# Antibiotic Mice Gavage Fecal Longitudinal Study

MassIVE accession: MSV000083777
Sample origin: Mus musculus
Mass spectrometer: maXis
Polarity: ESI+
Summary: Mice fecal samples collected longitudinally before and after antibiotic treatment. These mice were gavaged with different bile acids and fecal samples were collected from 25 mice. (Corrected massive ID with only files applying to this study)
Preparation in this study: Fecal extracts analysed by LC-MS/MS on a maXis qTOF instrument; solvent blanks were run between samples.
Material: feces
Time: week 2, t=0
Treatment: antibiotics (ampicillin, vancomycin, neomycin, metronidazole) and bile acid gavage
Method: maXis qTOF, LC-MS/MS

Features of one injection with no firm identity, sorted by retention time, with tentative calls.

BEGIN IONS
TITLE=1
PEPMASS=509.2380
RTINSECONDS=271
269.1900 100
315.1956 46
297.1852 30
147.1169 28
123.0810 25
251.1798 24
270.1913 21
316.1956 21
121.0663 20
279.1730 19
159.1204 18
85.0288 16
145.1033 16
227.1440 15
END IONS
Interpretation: Ion formula probably C26H37O10+.
Annotated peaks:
85.0288: C4H5O2+
123.0810: C8H11O+
147.1169: C11H15+
227.1440: C16H19O+
251.1798: C19H23+
269.1900: C19H25O+
279.1730: C20H23O+
297.1852: C20H25O2+
315.1956: C20H27O3+

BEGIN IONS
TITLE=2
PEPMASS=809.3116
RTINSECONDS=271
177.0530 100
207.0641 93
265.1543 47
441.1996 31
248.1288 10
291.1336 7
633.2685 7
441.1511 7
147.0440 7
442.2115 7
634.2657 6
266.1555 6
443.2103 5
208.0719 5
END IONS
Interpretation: Ion formula probably C41H49N2O15+.
Annotated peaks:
147.0440: C9H7O2+
207.0641: C11H11O4+
248.1288: C14H18NO3+
265.1543: C14H21N2O3+
291.1336: C15H19N2O4+
441.1996: C24H29N2O6+

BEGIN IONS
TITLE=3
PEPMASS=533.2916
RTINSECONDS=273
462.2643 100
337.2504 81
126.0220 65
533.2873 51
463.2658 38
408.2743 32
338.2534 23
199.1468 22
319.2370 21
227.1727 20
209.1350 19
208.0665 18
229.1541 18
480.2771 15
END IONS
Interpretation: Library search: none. No confident formula.

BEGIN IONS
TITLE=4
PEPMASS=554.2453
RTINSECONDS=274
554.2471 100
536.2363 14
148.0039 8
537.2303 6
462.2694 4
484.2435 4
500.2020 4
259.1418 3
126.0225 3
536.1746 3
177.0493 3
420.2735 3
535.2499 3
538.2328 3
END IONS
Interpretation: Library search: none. No confident formula. Precursor loses H2O to 536.2363.

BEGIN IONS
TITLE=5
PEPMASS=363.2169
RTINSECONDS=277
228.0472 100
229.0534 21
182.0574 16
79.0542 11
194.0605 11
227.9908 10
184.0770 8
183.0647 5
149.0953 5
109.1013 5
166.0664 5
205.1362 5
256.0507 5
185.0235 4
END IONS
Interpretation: Ion formula probably C21H31O5+. This scan alone may not settle the call. Much of the strong signal is not assigned to this ion.

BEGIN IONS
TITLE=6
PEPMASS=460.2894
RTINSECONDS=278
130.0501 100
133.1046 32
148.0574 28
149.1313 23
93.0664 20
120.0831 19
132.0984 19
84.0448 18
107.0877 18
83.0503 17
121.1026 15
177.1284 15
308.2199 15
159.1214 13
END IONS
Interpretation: Ion formula probably C23H42NO8+.

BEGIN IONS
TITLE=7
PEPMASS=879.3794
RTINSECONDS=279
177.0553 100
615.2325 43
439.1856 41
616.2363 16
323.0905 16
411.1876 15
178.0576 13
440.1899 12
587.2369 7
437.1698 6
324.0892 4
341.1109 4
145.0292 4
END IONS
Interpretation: Likely formula C48H54N4O12 ([M+H]+, ion C48H55N4O12+).
Annotated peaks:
145.0292: C9H5O2+
177.0553: C10H9O3+
324.0892: C6H18N3O12+
437.1698: C24H25N2O6+
439.1856: C24H27N2O6+

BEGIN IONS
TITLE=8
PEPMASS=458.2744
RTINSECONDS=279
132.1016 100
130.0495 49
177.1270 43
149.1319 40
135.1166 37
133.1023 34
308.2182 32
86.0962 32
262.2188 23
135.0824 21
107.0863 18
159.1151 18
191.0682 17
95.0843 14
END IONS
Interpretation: Ion formula C23H40NO8+; adduct and structure open. Likely class: Carboxylic acids and derivatives. This scan alone may not settle the call.
Annotated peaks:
86.0962: C5H12N+
107.0863: C8H11+
130.0495: C5H8NO3+
132.1016: C6H14NO2+
135.1166: C10H15+
149.1319: C11H17+
177.1270: C12H17O+

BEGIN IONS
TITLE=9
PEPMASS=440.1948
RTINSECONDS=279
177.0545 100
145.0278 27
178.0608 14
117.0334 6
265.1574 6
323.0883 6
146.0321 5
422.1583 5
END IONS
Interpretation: Reads as metal adduct ion.

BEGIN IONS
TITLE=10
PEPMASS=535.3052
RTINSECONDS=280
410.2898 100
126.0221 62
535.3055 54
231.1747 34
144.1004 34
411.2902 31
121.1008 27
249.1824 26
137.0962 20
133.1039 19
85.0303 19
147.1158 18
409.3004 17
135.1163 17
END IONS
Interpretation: Likely formula C25H46N2O8S ([M+H]+, ion C25H47N2O8S+).
Structure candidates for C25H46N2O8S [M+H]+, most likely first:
0.18 C[N+](C)(C)CC(CC(=O)[O-])OC(=O)CCCCCCCC=CCCCCCC(=O)NCCS(=O)(=O)O (in silico)
0.82 other
Annotated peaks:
121.1008: C9H13+
126.0221: C2H8NO3S+
133.1039: C7H17S+
135.1163: C10H15+
137.0962: C9H13O+
147.1158: C11H15+
231.1747: C16H23O+
410.2898: C23H40NO5+
535.3055: C25H47N2O8S+ (precursor)

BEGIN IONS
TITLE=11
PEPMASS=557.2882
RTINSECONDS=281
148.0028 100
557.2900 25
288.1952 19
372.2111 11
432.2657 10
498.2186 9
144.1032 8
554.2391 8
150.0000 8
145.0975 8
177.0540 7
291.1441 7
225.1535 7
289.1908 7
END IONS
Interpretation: Likely formula C25H46N2O8S ([M+Na]+, ion C25H46N2NaO8S+). This ion alone may not settle the call.
Annotated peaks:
177.0540: C10H9O3+
288.1952: C18H26NO2+
291.1441: C13H23O7+
557.2900: C25H46N2NaO8S+ (precursor)

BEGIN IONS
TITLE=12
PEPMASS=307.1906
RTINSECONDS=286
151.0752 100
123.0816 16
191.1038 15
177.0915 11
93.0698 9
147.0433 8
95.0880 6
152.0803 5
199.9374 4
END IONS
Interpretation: Likely formula C18H26O4 ([M+H]+, ion C18H27O4+). This scan alone may not settle the call.
Structure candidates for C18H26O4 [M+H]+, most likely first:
0.29 5'-Carboxy-gamma-chromanol, Cc1c(O)cc2c(c1C)OC(C)(CCCC(C)C(=O)O)CC2
0.71 other
Annotated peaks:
93.0698: C7H9+
147.0433: C9H7O2+
151.0752: C9H11O2+
177.0915: C11H13O2+

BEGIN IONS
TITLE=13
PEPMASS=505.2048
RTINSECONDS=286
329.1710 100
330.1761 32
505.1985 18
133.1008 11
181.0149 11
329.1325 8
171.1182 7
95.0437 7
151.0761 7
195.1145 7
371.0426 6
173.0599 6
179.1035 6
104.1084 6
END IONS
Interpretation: Ion formula C24H34NaO10+; adduct and structure open. This scan alone may not settle the call.
Annotated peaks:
133.1008: C10H13+
151.0761: C9H11O2+
173.0599: C11H9O2+
179.1035: C9H16NaO2+
329.1710: C18H26NaO4+
505.1985: C24H34NaO10+ (precursor)

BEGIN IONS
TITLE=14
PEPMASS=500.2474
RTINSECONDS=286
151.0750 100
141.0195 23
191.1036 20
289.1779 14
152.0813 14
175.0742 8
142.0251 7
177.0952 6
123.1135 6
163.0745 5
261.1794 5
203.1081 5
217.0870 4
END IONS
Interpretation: Likely formula C24H34O10 ([M+NH4]+, ion C24H38NO10+). This scan alone may not settle the call.
Annotated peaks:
151.0750: C9H11O2+
163.0745: C10H11O2+
175.0742: C11H11O2+
289.1779: C18H25O3+

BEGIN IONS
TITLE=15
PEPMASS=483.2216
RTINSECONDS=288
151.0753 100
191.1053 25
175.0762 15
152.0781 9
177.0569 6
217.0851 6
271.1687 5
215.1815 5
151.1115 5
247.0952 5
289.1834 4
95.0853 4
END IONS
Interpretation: Likely formula C24H34O10 ([M+H]+, ion C24H35O10+).
Annotated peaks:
95.0853: C7H11+
151.0753: C9H11O2+
151.1115: C10H15O+
175.0762: C11H11O2+
191.1053: C12H15O2+
217.0851: C13H13O3+
247.0952: C14H15O4+
271.1687: C18H23O2+
